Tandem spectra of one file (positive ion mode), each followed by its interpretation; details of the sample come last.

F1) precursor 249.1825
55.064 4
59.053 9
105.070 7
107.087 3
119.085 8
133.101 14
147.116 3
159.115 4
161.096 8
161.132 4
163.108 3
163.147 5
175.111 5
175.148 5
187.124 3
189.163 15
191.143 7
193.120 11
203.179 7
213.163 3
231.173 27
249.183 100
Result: Mass differences fit H2O to 231.173, C4H8 to 193.120. By mass alone: 163.147 C12H19+, 161.132 C12H17+, 147.116 C11H15+. Formula: undetermined. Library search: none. It comes off at 0.7 min.

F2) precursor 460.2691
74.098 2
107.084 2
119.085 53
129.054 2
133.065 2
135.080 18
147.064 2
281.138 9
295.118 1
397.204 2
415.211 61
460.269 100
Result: Ion formula probably C26H38NO6+. Confidence 0.59. It comes off at 0.6 min.
Peaks:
119.085 = C9H11+
135.080 = C9H11O+
281.138 = C15H21O5+
415.211 = C24H31O6+ (C2H7N lost)
460.269 = C26H38NO6+ precursor

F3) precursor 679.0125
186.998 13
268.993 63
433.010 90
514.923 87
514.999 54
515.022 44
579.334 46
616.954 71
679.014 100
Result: Probably not a sample metabolite as such: salt cluster ion, C16H24O16Na9+. A better scan would help confirm this. Confidence 0.85. It comes off at 0.4 min.

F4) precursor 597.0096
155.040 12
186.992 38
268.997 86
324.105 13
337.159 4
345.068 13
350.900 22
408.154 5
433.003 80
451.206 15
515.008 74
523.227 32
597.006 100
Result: Probably not a sample metabolite as such: salt cluster ion, C14H21O14Na8+. A better scan would help confirm this. Confidence 0.86. It comes off at 0.4 min.

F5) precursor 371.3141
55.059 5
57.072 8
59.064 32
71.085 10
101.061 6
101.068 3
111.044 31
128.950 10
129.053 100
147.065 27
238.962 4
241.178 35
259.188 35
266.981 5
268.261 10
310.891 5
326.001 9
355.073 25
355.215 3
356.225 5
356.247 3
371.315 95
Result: [M+H]+ of C22H42O4; best candidate, uncertain: Di(2-ethylhexyl) adipate, CCCCC(CC)COC(=O)CCCCC(=O)OCC(CC)CCCC. Likely class: Fatty Acyls. A better scan would help confirm this. Confidence 0.55. It comes off at 0.2 min.
Peaks:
71.085 = C5H11+
111.044 = C6H7O2+
129.053 = C6H9O3+
147.065 = C6H11O4+
241.178 = C14H25O3+
259.188 = C14H27O4+
371.315 = C22H43O4+ precursor
Candidates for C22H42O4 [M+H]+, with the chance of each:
Di(2-ethylhexyl) adipate, CCCCC(CC)COC(=O)CCCCC(=O)OCC(CC)CCCC (55%)
Dioctyl adipate, CCCCCCCCOC(=O)CCCCC(=O)OCCCCCCCC (8%)
other (37%)

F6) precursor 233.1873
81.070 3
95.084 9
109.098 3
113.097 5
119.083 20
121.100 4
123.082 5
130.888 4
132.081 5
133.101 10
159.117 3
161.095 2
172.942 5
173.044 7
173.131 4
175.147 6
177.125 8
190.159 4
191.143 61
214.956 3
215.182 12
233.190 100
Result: Mass differences fit C4H8 to 177.125. By mass alone: 173.131 C13H17+, 159.117 C12H15+, 121.100 C9H13+, 95.084 C7H11+, 81.070 C6H9+. Formula: undetermined. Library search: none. It comes off at 0.8 min.

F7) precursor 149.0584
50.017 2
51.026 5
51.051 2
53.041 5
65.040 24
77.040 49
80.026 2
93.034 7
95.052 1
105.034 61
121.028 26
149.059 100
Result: Ion formula probably C9H9O2+. A better scan would help confirm this. Confidence 0.84. It comes off at 0.7 min.
Peaks:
93.034 = C6H5O+ (C3H4O lost)
105.034 = C7H5O+ (C2H4O lost)
121.028 = C7H5O2+ (C2H4 lost)
149.059 = C9H9O2+ precursor
Candidates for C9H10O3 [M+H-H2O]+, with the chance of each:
Ethyl salicylate, CCOC(=O)c1ccccc1O (26%)
other (74%)

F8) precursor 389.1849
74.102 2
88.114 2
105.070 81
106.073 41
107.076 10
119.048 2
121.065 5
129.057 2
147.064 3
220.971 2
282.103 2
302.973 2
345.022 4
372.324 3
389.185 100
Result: By mass alone: 121.065 C8H9O+, 105.070 C8H9+. Tentative formulas, best first: C21H26FN2O4+ 0.36. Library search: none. It comes off at 0.6 min.

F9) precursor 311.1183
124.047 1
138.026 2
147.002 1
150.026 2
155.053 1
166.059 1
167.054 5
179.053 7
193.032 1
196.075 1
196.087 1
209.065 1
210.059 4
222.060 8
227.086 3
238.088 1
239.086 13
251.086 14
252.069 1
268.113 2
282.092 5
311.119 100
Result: Ion formula probably C8H16N8NaO4+. Confidence 0.59. It comes off at 0.4 min.
Peaks:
124.047 = C3H7N3NaO+
138.026 = C3H5N3NaO2+
166.059 = C5H9N3NaO2+
167.054 = C4H8N4NaO2+
179.053 = C5H8N4NaO2+
193.032 = C5H6N4NaO3+
210.059 = C5H9N5NaO3+
222.060 = C6H9N5NaO3+ (C2H7N3O lost)
239.086 = C6H12N6NaO3+ (C2H4N2O lost)
251.086 = C7H12N6NaO3+ (CH4N2O lost)
252.069 = C7H11N5NaO4+ (CH5N3 lost)
268.113 = C7H15N7NaO3+ (HNCO lost)
282.092 = C7H13N7NaO4+ (CH3N lost)
311.119 = C8H16N8NaO4+ precursor
Candidates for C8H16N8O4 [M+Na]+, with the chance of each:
O=C1NCNC(=O)NCNC(=O)NCNC(=O)NCN1 (in silico) (17%)
other (83%)

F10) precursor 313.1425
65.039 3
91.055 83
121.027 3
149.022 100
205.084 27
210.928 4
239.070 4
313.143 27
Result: Likely Benzyl butyl phthalate, CCCCOC(=O)c1ccccc1C(=O)OCc1ccccc1 or a close isomer (C19H20O4, [M+H]+). Confidence 0.81. It comes off at 0.1 min.
Peaks:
91.055 = C7H7+
149.022 = C8H5O3+
205.084 = C12H13O3+
239.070 = C15H11O3+ (C4H10O lost)
313.143 = C19H21O4+ precursor
Candidates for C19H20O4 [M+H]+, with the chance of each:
Benzyl butyl phthalate, CCCCOC(=O)c1ccccc1C(=O)OCc1ccccc1 (45%)
other (55%)

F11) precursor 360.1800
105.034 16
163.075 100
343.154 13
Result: Tentatively Di(propylene glycol) dibenzoate, CC(COCC(C)OC(=O)c1ccccc1)OC(=O)c1ccccc1 or a related isomer (C20H22O5, [M+NH4]+). Confidence 0.64. It comes off at 1.0 min.
Peaks:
105.034 = C7H5O+
163.075 = C10H11O2+
343.154 = C20H23O5+ (NH3 lost)
Candidates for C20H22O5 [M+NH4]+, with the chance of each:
Di(propylene glycol) dibenzoate, CC(COCC(C)OC(=O)c1ccccc1)OC(=O)c1ccccc1 (29%)
2-(2-benzoyloxypropoxy)propyl benzoate, CC(COC(=O)c1ccccc1)OCC(C)OC(=O)c1ccccc1 (10%)
2-(1-benzoyloxypropan-2-yloxy)propyl benzoate, CC(COC(=O)c1ccccc1)OC(C)COC(=O)c1ccccc1 (8%)
3-(3-benzoyloxypropoxy)propyl benzoate, O=C(OCCCOCCCOC(=O)c1ccccc1)c1ccccc1 (7%)
other (46%)

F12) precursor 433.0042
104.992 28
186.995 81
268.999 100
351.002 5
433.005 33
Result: Probably not a sample metabolite as such: salt cluster ion, C10H15O10Na6+. Confidence 0.83. It comes off at 0.4 min.

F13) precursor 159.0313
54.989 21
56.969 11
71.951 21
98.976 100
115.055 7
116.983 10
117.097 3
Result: Reads as inorganic or metal-containing ion. Confidence 0.80. It comes off at 1.0 min.

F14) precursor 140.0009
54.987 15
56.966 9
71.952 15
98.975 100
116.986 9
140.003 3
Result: Reads as inorganic or metal-containing ion. Confidence 0.80. It comes off at 0.1 min.

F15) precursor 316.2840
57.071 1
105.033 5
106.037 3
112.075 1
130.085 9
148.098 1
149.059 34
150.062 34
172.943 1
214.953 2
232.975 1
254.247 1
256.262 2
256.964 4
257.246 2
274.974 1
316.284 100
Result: Ion formula probably C18H38NO3+. A better scan would help confirm this. It comes off at 0.7 min.

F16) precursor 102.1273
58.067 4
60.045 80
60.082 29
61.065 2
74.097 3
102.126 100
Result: Ion formula probably C6H16N+. It comes off at 0.1 min.

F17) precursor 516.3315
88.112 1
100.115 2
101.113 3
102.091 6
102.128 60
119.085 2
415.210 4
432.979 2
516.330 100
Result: Tentative formulas, best first: C30H46NO6+ 0.52. Under C30H46NO6+: peaks explained: 415.210 C24H31O6+, 102.128 C6H16N+, 102.091 C5H12NO+. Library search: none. It comes off at 0.7 min.

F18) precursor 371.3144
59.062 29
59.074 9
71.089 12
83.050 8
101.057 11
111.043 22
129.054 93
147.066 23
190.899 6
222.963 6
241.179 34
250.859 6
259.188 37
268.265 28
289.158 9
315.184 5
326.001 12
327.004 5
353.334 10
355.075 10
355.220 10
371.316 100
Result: Ion formula probably C22H43O4+. A better scan would help confirm this. Confidence 0.88. It comes off at 1.0 min.
Peaks:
111.043 = C6H7O2+
129.054 = C6H9O3+
147.066 = C6H11O4+
241.179 = C14H25O3+
259.188 = C14H27O4+
371.316 = C22H43O4+ precursor

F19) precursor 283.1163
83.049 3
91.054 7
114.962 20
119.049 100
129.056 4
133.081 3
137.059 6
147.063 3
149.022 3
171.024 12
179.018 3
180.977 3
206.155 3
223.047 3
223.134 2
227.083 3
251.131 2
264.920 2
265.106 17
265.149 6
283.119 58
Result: Mass differences fit H2O to 265.106. Tentative formulas, best first: C14H19O6+ 0.91. The first would be C14H18O6 as [M+H]+. Under C14H19O6+: main product ions: 265.106 C14H17O5+, 137.059 C8H9O2+, 119.049 C8H7O+, 91.054 C7H7+. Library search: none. It comes off at 0.5 min.

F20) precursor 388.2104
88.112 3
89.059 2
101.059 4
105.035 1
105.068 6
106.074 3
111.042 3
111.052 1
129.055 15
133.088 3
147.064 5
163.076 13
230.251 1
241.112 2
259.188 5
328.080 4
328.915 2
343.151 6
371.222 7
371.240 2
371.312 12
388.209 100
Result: Mass differences fit C2H7N to 343.151. By mass alone: 129.055 C6H9O3+, 89.059 C4H9O2+, 88.112 C5H14N+. Commonly read as 89.059 (polyethylene glycol unit), though other structures fit. Formula: undetermined. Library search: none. It comes off at 1.0 min.

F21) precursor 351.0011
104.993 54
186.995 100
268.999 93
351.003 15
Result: Probably not a sample metabolite as such: salt cluster ion, C8H12O8Na5+. Confidence 0.88. It comes off at 0.4 min.

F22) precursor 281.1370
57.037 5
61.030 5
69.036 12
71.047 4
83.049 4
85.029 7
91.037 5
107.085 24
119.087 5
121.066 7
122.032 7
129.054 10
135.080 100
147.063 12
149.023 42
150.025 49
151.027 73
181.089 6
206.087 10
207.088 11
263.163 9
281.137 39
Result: The ion is C15H21O5+. A better scan would help confirm this. Confidence 0.94. It comes off at 0.7 min.
Peaks:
85.029 = C4H5O2+
107.085 = C8H11+
129.054 = C6H9O3+
135.080 = C9H11O+
149.023 = C8H5O3+
281.137 = C15H21O5+ precursor

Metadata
Sample: run type: standard; material: lipid standards; method: QTOF positive mode
Title: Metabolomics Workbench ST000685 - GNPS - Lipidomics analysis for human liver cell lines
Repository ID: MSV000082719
